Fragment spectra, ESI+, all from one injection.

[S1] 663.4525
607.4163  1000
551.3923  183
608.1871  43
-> Ion formula C42H64O4P+; adduct and structure open. A better scan would help confirm this. Much of the strong signal is not assigned to this ion. Observed at 58.5 min.

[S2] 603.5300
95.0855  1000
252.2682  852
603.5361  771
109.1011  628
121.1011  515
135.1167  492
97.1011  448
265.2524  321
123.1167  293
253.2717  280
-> C39H71O4+; most likely C39H72O5 as [M+H-H2O]+. No structure assigned. Class: Glycerolipids. (p = 0.87). Observed at 60.5 min.
Assigned peaks: 603.5361 C39H71O4+ precursor | 265.2524 C18H33O+ | 135.1167 C10H15+ | 123.1167 C9H15+ | 121.1011 C9H13+ | 109.1011 C8H13+ | 97.1011 C7H13+ | 95.0855 C7H11+

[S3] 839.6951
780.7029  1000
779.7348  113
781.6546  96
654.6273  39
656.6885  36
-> Tentative composition C47H97N2NaO6P+. A better scan would help confirm this. Observed at 59.2 min.

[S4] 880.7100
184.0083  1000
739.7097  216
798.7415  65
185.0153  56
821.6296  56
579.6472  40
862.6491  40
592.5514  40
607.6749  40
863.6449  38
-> Tentative composition C52H99NO7P+. A better scan would help confirm this. Observed at 58.7 min.

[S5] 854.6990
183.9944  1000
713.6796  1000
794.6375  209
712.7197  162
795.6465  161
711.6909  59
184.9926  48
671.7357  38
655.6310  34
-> C50H97NO7P+; most likely C50H96NO7P as [M+H]+. No structure assigned. A better scan would help confirm this. (p = 0.74). Observed at 58.7 min.
Assigned peaks: 795.6465 C47H90NO6P+• | 713.6796 C48H89O3+ | 712.7197 C45H94NO4+

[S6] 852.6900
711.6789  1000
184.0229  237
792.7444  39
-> Tentative composition C48H95NNaO9+. This ion alone may not settle the call. Observed at 58.1 min.

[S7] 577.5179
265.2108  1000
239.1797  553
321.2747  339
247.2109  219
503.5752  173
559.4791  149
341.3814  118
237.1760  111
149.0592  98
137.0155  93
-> Tentative composition C37H69O4+. Much of the strong signal is not assigned to this ion. Observed at 58.2 min.

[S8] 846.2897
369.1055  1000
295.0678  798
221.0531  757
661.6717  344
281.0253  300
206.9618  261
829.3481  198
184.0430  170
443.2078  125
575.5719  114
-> Likely siloxane background ion. A better scan would help confirm this. (p = 0.93). Observed at 60.4 min.

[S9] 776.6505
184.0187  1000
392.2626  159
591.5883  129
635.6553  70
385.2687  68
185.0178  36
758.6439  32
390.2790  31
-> Tentative composition C44H91NO7P+. A better scan would help confirm this. Much of the strong signal is not assigned to this ion. Observed at 59.2 min.

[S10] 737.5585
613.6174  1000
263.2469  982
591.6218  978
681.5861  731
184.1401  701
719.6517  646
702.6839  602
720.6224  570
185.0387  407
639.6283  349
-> Tentative composition C42H78N2O6P+. A better scan would help confirm this. Much of the strong signal is not assigned to this ion. Observed at 59.0 min.

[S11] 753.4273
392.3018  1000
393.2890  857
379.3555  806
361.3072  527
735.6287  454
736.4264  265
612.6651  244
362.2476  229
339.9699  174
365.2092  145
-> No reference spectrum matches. Formula candidates: C40H62N2NaO10+ (68% of fragment height). Observed at 59.9 min.

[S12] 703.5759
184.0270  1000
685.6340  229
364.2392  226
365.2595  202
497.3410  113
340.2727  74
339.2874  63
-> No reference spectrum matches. Formula candidates: C46H75N2O3+ (60% of fragment height). Observed at 58.7 min.

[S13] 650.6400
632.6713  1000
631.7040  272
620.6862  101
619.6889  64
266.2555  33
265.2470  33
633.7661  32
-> Ion formula C42H84NO3+; adduct and structure open. A better scan would help confirm this. Much of the strong signal is not assigned to this ion. Observed at 59.6 min.

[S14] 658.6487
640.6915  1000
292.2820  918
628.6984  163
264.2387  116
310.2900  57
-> Ion formula C44H84NO2+; adduct and structure open. A better scan would help confirm this. Much of the strong signal is not assigned to this ion. Observed at 60.1 min.

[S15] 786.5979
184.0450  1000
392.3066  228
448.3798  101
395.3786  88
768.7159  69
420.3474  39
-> Tentative composition C44H85NO8P+. A better scan would help confirm this. Observed at 60.7 min.

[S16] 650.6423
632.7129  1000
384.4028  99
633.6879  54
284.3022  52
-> Ion formula C42H84NO3+; adduct and structure open. A better scan would help confirm this. Much of the strong signal is not assigned to this ion. Observed at 60.6 min.

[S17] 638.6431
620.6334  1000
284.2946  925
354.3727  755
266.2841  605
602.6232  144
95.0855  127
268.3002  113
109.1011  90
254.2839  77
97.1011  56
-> Likely the lipid Cer 41:0;O2 (C41H83NO3, [M+H]+). (p = 0.81). Observed at 60.5 min.
Assigned peaks: 620.6334 C41H82NO2+ | 602.6232 C41H80NO+ | 354.3727 C23H48NO+ | 284.2946 C18H38NO+ | 268.3002 C18H38N+ | 266.2841 C18H36N+ | 254.2839 C17H36N+ | 109.1011 C8H13+ | 97.1011 C7H13+ | 95.0855 C7H11+

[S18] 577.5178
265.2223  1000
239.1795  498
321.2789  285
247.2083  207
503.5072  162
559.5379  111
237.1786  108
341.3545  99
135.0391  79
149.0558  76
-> Tentative composition C37H69O4+. Observed at 60.4 min.

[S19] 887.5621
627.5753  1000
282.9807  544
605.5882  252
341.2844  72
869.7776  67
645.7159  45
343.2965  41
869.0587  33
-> Tentative composition C47H84O13P+. A better scan would help confirm this. Observed at 60.5 min.

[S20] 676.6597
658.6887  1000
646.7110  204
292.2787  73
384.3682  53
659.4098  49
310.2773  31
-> Likely inorganic or metal-containing ion. (p = 0.80). Observed at 60.0 min.

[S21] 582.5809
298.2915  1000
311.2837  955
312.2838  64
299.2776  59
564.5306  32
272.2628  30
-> Ion formula C37H76NO3+; adduct and structure open. A better scan would help confirm this. Observed at 60.1 min.

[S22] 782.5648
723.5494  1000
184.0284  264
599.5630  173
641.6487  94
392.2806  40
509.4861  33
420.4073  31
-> Tentative composition C42H82NNaO8P+. A better scan would help confirm this. Observed at 58.3 min.

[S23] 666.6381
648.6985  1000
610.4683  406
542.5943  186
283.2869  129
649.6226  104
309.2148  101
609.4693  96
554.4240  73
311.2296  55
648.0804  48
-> Tentative composition C42H84NO4+. Much of the strong signal is not assigned to this ion. Observed at 59.4 min.

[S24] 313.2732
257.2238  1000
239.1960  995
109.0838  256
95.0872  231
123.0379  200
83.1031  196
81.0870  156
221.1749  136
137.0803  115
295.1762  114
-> Tentative composition C19H37O3+. A better scan would help confirm this. Much of the strong signal is not assigned to this ion. Observed at 60.2 min.

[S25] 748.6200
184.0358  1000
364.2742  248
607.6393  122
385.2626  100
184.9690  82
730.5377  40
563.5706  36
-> Tentative composition C42H87NO7P+. A better scan would help confirm this. (p = 0.59). Observed at 58.8 min.
Assigned peaks: 607.6393 C41H83O2+ | 184.0358 C4H11NO5P+

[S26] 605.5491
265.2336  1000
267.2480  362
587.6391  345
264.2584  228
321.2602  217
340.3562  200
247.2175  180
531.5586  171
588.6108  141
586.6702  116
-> Ion formula C39H73O4+; adduct and structure open. A better scan would help confirm this. Much of the strong signal is not assigned to this ion. Observed at 59.0 min.

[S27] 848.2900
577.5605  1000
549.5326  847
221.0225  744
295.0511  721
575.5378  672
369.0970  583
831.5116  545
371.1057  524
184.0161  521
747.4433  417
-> Likely siloxane background ion. A better scan would help confirm this. (p = 0.93). Observed at 60.6 min.

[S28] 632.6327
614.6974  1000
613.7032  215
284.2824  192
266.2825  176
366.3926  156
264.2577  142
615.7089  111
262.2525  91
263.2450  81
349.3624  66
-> Tentative composition C42H82NO2+. A better scan would help confirm this. Observed at 58.4 min.

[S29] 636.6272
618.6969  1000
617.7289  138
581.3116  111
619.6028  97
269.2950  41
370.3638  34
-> Ion formula C41H82NO3+; adduct and structure open. A better scan would help confirm this. Observed at 59.6 min.

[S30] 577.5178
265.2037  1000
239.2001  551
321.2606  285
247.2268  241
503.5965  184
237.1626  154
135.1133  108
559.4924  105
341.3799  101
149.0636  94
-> Ion formula C37H69O4+; adduct and structure open. A better scan would help confirm this. Observed at 59.3 min.

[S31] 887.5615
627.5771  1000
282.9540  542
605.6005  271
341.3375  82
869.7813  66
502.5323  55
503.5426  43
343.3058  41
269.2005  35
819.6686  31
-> Ion formula C45H85NaO13P+; adduct and structure open. A better scan would help confirm this. Observed at 59.3 min.

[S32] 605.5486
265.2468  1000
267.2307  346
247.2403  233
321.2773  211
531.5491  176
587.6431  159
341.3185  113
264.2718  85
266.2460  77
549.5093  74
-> Tentative composition C39H73O4+. Observed at 60.0 min.

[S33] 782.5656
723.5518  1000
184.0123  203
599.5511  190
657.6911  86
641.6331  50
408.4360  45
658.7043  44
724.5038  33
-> Tentatively the lipid PC O-34:2;O (C42H82NO8P, [M+Na]+). A better scan would help confirm this. (p = 0.68). Observed at 60.0 min.
Assigned peaks: 599.5511 C37H76O3P+ | 184.0123 C5H8NNaO3P+

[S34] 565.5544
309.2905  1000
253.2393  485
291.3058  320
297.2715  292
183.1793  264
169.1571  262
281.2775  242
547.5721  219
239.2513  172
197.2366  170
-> Tentative composition C37H73O3+. This ion alone may not settle the call. Much of the strong signal is not assigned to this ion. Observed at 59.9 min.

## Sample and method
Organism or sample type: Homo sapiens
Instrument: LTQ Orbitrap Velos
Preparation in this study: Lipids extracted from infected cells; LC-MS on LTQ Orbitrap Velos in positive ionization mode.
This injection: strain: 2B4; time: 72 h post-infection; material: cells; dose: MOI 5; treatment: icSARS-CoV infection; method: lipidomics, positive ionization, LTQ Orbitrap Velos
Project: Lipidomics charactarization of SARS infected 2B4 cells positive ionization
